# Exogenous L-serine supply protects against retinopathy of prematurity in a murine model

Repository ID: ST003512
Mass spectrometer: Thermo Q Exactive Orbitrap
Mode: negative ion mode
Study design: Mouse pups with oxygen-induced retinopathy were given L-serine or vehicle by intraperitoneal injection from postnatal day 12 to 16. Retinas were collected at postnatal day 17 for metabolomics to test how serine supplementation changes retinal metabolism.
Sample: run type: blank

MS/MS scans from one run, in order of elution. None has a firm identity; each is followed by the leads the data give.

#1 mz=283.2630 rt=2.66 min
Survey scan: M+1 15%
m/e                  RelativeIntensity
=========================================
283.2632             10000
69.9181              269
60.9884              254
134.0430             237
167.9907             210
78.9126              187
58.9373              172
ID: Ion formula probably C18H35O2-.

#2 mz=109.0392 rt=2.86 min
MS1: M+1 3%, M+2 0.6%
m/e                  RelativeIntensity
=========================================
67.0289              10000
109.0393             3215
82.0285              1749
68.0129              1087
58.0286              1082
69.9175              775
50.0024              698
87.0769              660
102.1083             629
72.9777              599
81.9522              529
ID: Losses from the precursor: HCN to 82.0285, C2H2O to 67.0289.

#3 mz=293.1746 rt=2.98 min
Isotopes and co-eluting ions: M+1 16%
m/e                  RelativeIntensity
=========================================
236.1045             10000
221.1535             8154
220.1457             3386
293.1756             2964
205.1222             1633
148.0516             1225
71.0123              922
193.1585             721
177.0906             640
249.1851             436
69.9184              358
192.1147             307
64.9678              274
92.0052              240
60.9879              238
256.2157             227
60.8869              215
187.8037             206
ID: Ion formula probably C17H25O4-. The call may need more than this one scan.

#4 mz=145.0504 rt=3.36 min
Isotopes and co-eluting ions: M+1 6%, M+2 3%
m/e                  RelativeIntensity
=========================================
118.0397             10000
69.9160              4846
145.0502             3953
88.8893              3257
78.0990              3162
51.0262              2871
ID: The ion is C6H9O4-. Some main peaks are unassigned, so the spectrum may be mixed.

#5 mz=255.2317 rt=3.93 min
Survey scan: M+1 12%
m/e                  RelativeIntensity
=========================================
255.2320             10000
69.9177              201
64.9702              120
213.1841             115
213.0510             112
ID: Ion formula probably C16H31O2-.

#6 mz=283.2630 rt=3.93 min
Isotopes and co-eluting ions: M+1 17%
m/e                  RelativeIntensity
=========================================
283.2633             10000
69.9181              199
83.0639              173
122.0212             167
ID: The ion is C18H35O2-.

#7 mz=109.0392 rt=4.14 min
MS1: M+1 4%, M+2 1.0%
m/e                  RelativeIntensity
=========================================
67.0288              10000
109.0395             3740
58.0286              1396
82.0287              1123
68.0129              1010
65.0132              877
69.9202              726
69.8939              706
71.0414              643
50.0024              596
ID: Losses from the precursor: HCN to 82.0287, C2H2O to 67.0288.

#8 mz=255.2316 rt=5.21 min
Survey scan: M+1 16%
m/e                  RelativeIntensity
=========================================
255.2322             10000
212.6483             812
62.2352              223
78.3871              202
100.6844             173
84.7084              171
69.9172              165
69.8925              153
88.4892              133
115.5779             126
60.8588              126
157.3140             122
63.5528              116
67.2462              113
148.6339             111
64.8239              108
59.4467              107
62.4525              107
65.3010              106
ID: Ion formula probably C16H31O2-. This scan alone may not settle the call.

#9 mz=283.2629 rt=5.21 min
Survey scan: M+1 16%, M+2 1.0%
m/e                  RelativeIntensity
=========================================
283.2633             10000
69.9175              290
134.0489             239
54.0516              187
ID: The ion is C18H35O2-.

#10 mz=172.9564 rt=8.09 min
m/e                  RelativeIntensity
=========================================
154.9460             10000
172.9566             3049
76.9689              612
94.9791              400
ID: Reads as inorganic or metal-containing ion.

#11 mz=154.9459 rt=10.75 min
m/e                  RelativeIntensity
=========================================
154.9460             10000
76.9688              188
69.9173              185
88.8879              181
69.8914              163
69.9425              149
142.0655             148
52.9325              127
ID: Reads as inorganic or metal-containing ion.

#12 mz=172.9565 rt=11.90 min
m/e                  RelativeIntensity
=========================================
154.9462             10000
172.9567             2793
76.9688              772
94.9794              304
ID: Reads as inorganic or metal-containing ion.

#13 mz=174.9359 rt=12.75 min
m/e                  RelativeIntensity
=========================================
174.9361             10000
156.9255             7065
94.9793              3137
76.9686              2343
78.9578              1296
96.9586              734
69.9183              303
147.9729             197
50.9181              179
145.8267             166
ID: Reads as inorganic or metal-containing ion.

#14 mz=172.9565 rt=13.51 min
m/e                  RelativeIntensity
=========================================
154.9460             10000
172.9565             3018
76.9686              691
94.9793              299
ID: Reads as inorganic or metal-containing ion.

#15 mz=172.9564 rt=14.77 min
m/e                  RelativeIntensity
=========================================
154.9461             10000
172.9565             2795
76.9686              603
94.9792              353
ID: Reads as inorganic or metal-containing ion. This scan alone may not settle the call.

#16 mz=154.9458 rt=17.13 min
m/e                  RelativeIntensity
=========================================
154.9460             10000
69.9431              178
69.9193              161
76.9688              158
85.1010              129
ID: Reads as inorganic or metal-containing ion.

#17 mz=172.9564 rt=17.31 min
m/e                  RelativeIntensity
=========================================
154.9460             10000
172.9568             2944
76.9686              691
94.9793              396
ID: Reads as inorganic or metal-containing ion. This scan alone may not settle the call.

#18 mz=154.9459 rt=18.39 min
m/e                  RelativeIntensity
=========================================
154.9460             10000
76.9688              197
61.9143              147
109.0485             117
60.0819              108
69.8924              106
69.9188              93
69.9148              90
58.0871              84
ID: Reads as inorganic or metal-containing ion.

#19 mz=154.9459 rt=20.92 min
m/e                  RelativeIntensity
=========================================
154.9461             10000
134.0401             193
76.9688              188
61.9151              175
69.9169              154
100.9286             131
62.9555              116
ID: Reads as inorganic or metal-containing ion.
